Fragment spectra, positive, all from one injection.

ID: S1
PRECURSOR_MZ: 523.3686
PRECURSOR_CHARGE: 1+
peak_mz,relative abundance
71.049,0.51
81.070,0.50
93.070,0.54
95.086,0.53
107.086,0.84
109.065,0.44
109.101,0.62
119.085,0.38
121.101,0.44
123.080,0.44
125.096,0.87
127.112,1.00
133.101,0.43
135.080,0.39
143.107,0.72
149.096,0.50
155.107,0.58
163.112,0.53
By mass alone: 143.107 C8H15O2+, 127.112 C8H15O+, 107.086 C8H11+. Retention time: 4.0 min.

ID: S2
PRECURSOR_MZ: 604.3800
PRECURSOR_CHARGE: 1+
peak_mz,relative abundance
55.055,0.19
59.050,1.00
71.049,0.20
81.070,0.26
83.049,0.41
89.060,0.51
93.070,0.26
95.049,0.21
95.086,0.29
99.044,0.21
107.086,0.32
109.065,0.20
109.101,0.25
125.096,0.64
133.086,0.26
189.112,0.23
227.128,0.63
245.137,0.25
By mass alone: 89.060 C4H9O2+, 83.049 C5H7O+, 59.050 C3H7O+. Possible markers: 89.060 (polyethylene glycol unit). Retention time: 4.0 min.

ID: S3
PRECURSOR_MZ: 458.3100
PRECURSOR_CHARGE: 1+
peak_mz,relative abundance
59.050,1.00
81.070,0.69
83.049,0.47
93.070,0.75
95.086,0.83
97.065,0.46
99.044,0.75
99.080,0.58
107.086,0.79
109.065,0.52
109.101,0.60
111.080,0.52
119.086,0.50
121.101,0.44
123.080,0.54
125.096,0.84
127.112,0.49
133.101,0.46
Ion C24H44NO7+, likely [M+NH4]+ of C24H40O7; structure open. This scan alone may not settle the call. (p = 0.73). Retention time: 4.0 min.

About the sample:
Species: Homo sapiens
MS platform: Q Exactive
Sample metadata: method: C18 reverse phase, positive ESI, Q Exactive; extract: ethanol-water (9:1); time: day 3; material: oral cavity swab
Tags: SEED, untargeted metabolomics, fecal
